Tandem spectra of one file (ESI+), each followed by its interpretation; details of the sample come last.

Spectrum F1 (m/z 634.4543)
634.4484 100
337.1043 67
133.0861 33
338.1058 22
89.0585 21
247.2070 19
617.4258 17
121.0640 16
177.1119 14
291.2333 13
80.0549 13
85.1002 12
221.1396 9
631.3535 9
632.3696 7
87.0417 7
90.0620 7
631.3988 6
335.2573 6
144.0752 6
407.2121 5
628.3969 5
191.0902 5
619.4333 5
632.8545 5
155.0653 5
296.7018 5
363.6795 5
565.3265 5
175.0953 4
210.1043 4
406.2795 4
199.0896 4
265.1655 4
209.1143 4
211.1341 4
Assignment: Best ion formula, uncertain: C33H64NO10+. This scan alone may not settle the call. RT 6.3 min.

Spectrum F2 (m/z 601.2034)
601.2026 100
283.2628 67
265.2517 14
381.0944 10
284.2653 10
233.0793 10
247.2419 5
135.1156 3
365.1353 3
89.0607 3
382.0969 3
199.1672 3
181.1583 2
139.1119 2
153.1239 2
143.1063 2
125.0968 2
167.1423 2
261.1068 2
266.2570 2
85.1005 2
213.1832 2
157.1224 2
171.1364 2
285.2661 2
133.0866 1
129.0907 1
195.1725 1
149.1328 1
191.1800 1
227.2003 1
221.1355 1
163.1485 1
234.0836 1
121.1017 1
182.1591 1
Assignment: Best ion formula, uncertain: C32H34NaO10+. This scan alone may not settle the call. RT 6.3 min.

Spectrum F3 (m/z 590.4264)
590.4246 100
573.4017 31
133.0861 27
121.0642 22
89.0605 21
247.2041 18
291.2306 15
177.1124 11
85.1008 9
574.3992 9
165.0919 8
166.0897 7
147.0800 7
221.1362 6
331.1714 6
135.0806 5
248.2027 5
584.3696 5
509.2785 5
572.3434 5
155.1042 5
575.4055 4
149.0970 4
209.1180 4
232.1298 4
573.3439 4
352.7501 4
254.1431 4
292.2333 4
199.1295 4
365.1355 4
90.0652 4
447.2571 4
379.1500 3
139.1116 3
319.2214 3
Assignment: Best ion formula, uncertain: C31H60NO9+. This scan alone may not settle the call. RT 6.3 min.

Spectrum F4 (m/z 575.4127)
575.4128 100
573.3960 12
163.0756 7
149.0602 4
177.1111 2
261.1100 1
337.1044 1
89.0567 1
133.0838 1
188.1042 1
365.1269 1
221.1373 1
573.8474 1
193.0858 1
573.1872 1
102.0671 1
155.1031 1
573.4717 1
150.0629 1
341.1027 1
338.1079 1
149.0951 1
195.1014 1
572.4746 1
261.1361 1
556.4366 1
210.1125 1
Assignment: Best ion formula, uncertain: C29H60NaO9+. This ion alone may not settle the call. RT 6.4 min.

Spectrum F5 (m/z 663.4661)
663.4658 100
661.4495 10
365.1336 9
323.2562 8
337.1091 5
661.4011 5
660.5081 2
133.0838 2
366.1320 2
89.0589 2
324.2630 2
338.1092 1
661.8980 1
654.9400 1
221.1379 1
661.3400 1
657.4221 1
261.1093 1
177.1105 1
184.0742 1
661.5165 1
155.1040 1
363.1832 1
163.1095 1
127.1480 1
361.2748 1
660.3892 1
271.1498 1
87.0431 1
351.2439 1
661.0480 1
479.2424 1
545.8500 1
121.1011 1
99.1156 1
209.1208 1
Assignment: Best ion formula, uncertain: C33H68NaO11+. This ion alone may not settle the call. RT 6.4 min.

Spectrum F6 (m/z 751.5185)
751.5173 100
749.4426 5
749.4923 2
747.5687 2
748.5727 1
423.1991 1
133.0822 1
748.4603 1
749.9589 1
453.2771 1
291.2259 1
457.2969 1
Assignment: Best ion formula, uncertain: C37H76NaO13+. This ion alone may not settle the call. RT 6.4 min.

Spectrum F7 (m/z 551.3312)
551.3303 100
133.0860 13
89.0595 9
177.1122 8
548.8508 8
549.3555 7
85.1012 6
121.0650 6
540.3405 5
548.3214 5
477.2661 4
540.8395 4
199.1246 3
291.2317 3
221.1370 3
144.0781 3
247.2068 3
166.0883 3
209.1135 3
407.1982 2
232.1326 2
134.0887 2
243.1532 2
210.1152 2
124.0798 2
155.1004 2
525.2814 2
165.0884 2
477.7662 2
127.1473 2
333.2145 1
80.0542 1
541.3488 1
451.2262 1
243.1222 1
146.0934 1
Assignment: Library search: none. No confident formula. By mass alone: 133.0860 C6H13O3+, 127.1473 C9H19+, 121.0650 C8H9O+, 89.0595 C4H9O2+, 85.1012 C6H13+. Often a marker: 133.0860 (polyethylene glycol unit), 89.0595 (polyethylene glycol unit); isomers are possible. RT 6.2 min.

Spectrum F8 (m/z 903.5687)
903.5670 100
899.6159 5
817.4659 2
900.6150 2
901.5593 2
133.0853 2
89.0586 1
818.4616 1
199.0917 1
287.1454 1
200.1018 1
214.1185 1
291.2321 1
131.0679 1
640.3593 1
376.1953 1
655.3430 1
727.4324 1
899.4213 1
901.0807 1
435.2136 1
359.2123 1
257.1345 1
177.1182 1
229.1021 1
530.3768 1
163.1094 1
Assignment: Best ion formula, uncertain: C45H84NaO16+. This ion alone may not settle the call. RT 6.3 min.

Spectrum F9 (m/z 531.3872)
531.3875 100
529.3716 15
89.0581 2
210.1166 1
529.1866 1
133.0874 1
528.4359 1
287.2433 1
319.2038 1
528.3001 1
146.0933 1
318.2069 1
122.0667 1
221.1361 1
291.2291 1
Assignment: Best ion formula, uncertain: C27H56NaO8+. This ion alone may not settle the call. RT 6.4 min.

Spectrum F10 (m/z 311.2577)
95.0854 100 C7H11+
81.0702 90 C6H9+
233.2259 50 C17H29+ (C2H6O3 lost)
311.2581 44 precursor
123.1159 38 C9H15+
109.0995 33
121.1022 28
135.1172 28 C10H15+
83.0843 26
149.0603 25
292.2667 23
137.1330 20 C10H17+
151.1485 17 C11H19+
149.1313 16 C11H17+
191.1806 15
251.2446 14
97.0982 12
197.0116 11
293.2457 11 C19H33O2+ (H2O lost)
163.1455 10
309.0811 10
257.0533 9
139.1104 8 C9H15O+
105.0491 8
192.1845 7
291.2718 7
294.2419 7
207.2112 7 C15H27+
257.0837 7
195.1278 6
82.0734 6
197.1910 6
252.2342 6
293.2812 6
79.0541 5 C6H7+
177.1589 5
Assignment: Ion formula C19H35O3+; adduct and structure open. This scan alone may not settle the call. (p = 0.96). RT 6.4 min.

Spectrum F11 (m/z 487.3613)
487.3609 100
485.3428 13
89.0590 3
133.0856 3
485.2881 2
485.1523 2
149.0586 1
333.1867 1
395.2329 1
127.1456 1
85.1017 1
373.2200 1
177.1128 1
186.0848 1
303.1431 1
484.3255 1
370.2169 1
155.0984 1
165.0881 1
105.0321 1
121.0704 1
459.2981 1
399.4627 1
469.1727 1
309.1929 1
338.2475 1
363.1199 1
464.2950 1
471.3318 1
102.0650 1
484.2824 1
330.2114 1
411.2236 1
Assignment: Best ion formula, uncertain: C25H52NaO7+. This ion alone may not settle the call. RT 6.4 min.

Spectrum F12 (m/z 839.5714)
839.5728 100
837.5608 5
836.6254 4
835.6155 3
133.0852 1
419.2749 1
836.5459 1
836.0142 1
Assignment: Best ion formula, uncertain: C41H84NaO15+. This ion alone may not settle the call. RT 6.4 min.

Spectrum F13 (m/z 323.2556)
323.2552 100 precursor
283.2634 21 C18H35O2+ (HNaO lost)
265.2521 10 C18H33O+ (H3NaO2 lost)
247.2410 7 C18H31+ (H5NaO3 lost)
139.1109 3 C9H15O+
284.2673 3
121.1015 3 C9H13+
135.1165 3 C10H15+
111.1159 2 C8H15+
85.1010 2 C6H13+
167.1418 2 C11H19O+
163.1496 2
213.1840 2 C13H25O2+
149.1327 2 C11H17+
171.1376 1 C10H19O2+
181.1595 1
83.0851 1 C6H11+
153.1276 1 C10H17O+
97.0649 1 C6H9O+
266.2586 1
191.1786 1
81.0698 1 C6H9+
143.1061 1 C8H15O2+
227.1991 1 C14H27O2+ (C4H9NaO lost)
93.0697 1 C7H9+
157.1188 1
177.1606 1
321.2806 1
185.1499 1
127.1477 1 C9H19+
111.0782 1 C5H12NaO+
199.1666 1
321.2270 1
195.1695 1
123.1164 1
125.0955 1
Assignment: Best ion formula, uncertain: C18H36NaO3+. (p = 0.85). RT 6.4 min.

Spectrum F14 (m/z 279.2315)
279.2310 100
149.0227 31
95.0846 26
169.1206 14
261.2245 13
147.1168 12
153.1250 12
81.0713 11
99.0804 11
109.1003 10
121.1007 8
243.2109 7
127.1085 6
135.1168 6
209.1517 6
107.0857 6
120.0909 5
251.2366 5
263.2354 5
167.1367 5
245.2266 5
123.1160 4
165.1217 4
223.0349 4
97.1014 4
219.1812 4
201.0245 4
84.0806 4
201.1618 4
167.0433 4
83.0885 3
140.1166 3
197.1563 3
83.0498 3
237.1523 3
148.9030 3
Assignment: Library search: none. No confident formula. Precursor loses CO to 251.2366, 2 H2O to 243.2109. By mass alone: 147.1168 C11H15+, 135.1168 C10H15+, 123.1160 C9H15+, 121.1007 C9H13+, 109.1003 C8H13+, 107.0857 C8H11+, 99.0804 C6H11O+, 97.1014 C7H13+, 95.0846 C7H11+. RT 6.2 min.

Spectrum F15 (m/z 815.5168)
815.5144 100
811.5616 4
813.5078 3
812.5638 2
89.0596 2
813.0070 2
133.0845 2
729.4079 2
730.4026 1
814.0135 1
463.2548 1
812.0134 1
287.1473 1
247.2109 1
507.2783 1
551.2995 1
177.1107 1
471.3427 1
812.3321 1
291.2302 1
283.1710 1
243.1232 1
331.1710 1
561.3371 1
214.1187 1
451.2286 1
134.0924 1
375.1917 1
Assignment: Best ion formula, uncertain: C41H76NaO14+. This ion alone may not settle the call. RT 6.3 min.

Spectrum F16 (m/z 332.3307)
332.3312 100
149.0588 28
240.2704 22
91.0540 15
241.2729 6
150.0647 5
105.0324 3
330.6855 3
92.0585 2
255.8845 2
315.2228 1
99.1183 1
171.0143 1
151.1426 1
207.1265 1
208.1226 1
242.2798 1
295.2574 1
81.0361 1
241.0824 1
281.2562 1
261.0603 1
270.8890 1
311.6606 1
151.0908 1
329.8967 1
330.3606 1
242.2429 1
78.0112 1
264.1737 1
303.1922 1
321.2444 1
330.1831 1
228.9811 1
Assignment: Ion formula C23H42N+; adduct and structure open. This scan alone may not settle the call. RT 6.3 min.

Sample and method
Organism or sample type: Homo sapiens
Instrument: maXis
Sample metadata: material: feces
Data set: Danone fermentation study
